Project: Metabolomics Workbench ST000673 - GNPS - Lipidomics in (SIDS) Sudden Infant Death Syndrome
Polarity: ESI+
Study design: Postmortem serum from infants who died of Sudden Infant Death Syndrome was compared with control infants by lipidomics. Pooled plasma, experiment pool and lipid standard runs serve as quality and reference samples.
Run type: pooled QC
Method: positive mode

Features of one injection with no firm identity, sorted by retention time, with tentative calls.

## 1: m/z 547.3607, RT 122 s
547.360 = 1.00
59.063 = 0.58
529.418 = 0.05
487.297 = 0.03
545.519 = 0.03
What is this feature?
Ion formula probably C27H56KO8+. Another ion of the same compound would help confirm this.

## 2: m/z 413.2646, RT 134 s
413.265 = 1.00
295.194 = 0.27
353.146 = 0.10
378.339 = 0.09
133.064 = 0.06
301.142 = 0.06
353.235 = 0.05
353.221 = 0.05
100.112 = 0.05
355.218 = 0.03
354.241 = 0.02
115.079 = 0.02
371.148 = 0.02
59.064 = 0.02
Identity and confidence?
Ion formula probably C24H38NaO4+.

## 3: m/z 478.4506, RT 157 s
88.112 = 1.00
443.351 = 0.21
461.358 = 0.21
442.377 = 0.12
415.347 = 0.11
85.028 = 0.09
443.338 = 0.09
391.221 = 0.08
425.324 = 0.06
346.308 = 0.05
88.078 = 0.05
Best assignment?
Low-mass fragments fit 88.112 C5H14N+, 85.028 C4H5O2+. No confident formula. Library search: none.
